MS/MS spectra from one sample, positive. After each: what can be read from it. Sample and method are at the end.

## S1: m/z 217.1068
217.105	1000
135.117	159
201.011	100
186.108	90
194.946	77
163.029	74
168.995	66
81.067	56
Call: Ion formula probably C10H17O5+. This scan alone may not settle the call. tR 2.2 min.

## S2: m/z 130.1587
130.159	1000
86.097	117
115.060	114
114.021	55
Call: The ion is C8H20N+. tR 2.9 min.

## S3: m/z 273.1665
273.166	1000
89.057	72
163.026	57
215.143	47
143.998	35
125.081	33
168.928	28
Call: Ion formula probably C12H26NaO5+. This scan alone may not settle the call. tR 2.9 min.

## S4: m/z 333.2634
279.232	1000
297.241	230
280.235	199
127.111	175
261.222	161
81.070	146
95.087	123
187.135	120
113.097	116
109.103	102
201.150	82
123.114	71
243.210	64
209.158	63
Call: C18H37O5+; most likely C18H36O5 as [M+H]+. No structure assigned. This scan alone may not settle the call. Estimated probability 0.76. tR 4.7 min.
Peak assignments: 81.070 C6H9+; 127.111 C8H15O+; 243.210 C18H27+ loss of H10O5; 261.222 C18H29O+ loss of H8O4; 279.232 C18H31O2+ loss of 3 H2O; 297.241 C18H33O3+ loss of 2 H2O
Chance of each structure for C18H36O5 [M+H]+: Isophloionolic acid, O=C(O)CCCCCCCC(O)C(O)CCCCCCCCO: 5%; 9,10,13-trihydroxystearic acid, CCCCCC(O)CCC(O)C(O)CCCCCCCC(=O)O: 3%; 9,10,12-trihydroxyoctadecanoic acid, CCCCCCC(O)CC(O)C(O)CCCCCCCC(=O)O: 3%; not listed: 89%

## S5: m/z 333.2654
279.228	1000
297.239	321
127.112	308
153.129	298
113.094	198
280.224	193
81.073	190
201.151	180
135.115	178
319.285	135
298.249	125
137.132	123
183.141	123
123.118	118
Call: The ion is C18H37O5+. This scan alone may not settle the call. Much of the strong signal is not assigned to this ion. tR 4.8 min.

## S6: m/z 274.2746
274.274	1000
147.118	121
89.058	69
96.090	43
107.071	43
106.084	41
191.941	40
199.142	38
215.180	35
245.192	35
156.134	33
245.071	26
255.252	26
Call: Ion formula probably C16H36NO2+. This scan alone may not settle the call. tR 4.8 min.

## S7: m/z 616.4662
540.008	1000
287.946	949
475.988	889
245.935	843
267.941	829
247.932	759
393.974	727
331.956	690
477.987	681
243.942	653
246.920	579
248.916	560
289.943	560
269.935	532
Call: Ion formula probably C30H66NO11+. This scan alone may not settle the call. Much of the strong signal is not assigned to this ion. tR 5.0 min.

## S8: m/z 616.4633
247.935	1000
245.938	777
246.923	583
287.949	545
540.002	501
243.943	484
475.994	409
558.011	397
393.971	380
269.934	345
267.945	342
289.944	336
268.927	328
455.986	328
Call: Ion formula probably C30H66NO11+. This scan alone may not settle the call. Much of the strong signal is not assigned to this ion. tR 5.0 min.

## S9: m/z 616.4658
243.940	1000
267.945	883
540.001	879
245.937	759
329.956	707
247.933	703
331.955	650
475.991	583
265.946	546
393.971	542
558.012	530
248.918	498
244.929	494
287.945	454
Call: Ion formula probably C30H66NO11+. This scan alone may not settle the call. Much of the strong signal is not assigned to this ion. tR 5.0 min.

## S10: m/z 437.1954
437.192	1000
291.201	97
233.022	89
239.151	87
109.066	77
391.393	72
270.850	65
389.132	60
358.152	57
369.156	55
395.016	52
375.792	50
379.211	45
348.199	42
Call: Ion formula probably C24H30NaO6+. This scan alone may not settle the call. tR 5.2 min.

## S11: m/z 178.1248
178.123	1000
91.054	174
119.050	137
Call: Ion formula probably C11H16NO+. Estimated probability 0.85. tR 5.5 min.
Peak assignments: 91.054 C7H7+ loss of C4H9NO; 178.123 precursor

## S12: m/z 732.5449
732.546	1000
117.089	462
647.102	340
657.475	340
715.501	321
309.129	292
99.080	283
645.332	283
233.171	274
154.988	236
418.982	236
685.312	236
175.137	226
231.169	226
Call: Ion formula probably C36H78NO13+. This scan alone may not settle the call. Much of the strong signal is not assigned to this ion. tR 5.5 min.

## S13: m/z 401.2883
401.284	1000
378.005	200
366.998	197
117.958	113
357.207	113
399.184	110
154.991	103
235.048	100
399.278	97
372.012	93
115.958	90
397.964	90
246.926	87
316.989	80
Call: The ion is C20H42NaO6+. This ion alone may not settle the call. tR 5.7 min.

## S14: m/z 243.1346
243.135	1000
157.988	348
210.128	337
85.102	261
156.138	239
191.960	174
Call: Ion formula probably C14H20NaO2+. This scan alone may not settle the call. tR 5.7 min.

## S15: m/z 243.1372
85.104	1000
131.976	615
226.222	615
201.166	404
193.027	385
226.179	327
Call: Ion formula probably C14H20NaO2+. This scan alone may not settle the call. tR 5.7 min.

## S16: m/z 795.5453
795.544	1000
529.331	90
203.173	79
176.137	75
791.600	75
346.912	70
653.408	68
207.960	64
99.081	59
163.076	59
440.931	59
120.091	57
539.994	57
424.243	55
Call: Ion formula probably C39H80NaO14+. This ion alone may not settle the call. tR 5.8 min.

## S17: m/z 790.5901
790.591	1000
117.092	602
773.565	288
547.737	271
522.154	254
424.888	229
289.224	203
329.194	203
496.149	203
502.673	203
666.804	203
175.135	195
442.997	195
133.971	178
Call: Ion formula probably C39H84NO14+. This scan alone may not settle the call. tR 5.8 min.

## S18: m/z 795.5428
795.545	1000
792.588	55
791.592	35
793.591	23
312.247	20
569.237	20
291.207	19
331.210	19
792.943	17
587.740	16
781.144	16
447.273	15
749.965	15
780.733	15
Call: Ion formula probably C39H80NaO14+. This ion alone may not settle the call. tR 5.8 min.

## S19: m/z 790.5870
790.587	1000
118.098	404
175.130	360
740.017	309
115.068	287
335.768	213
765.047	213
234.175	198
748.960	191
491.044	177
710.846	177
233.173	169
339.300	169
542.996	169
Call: Ion formula probably C39H84NO14+. This scan alone may not settle the call. Much of the strong signal is not assigned to this ion. tR 5.8 min.

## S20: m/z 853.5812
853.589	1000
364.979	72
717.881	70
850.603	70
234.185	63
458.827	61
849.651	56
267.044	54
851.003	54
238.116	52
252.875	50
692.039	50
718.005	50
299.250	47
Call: Ion formula probably C42H86NaO15+. This ion alone may not settle the call. tR 6.0 min.

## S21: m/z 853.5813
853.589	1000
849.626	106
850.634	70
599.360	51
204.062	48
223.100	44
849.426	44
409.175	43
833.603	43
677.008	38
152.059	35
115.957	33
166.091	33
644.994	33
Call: Ion formula probably C42H86NaO15+. This ion alone may not settle the call. tR 6.0 min.

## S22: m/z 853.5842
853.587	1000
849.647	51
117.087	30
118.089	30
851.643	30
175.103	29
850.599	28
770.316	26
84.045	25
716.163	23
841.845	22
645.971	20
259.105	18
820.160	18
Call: Ion formula probably C42H86NaO15+. This ion alone may not settle the call. tR 6.0 min.

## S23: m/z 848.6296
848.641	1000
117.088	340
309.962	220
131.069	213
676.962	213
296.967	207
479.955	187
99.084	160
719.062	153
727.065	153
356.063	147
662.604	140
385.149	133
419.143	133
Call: Ion formula probably C42H90NO15+. This scan alone may not settle the call. Much of the strong signal is not assigned to this ion. tR 6.1 min.

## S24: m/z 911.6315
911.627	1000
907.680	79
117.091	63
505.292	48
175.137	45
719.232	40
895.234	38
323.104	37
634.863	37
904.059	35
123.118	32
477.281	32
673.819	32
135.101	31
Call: Ion formula probably C45H92NaO16+. This ion alone may not settle the call. tR 6.3 min.

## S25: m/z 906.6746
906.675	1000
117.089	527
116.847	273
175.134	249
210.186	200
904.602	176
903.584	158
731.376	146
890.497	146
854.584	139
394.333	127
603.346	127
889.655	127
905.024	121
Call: Ion formula probably C45H96NO16+. This ion alone may not settle the call. Much of the strong signal is not assigned to this ion. tR 6.3 min.

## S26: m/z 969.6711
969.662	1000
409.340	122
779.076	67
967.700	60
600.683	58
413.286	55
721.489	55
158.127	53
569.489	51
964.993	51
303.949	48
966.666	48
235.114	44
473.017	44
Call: The ion is C48H98NaO17+. This ion alone may not settle the call. tR 6.5 min.

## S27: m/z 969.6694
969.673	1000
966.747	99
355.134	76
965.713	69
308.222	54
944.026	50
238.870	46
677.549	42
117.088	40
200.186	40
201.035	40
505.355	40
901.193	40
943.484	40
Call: The ion is C48H98NaO17+. This ion alone may not settle the call. tR 6.5 min.

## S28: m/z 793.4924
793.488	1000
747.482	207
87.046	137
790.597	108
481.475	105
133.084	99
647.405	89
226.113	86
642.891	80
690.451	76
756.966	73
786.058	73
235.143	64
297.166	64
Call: The ion is C38H74NaO15+. This ion alone may not settle the call. tR 6.7 min.

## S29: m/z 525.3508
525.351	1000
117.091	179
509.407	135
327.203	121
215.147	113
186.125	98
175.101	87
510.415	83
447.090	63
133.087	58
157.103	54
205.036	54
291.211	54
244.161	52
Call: Small ions: 117.091 C6H13O2+. tR 6.7 min.

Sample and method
Instrument: maXis
Study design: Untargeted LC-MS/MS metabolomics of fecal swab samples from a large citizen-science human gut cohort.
This injection: run type: blank
Project: AmericanGut3K dataset
MassIVE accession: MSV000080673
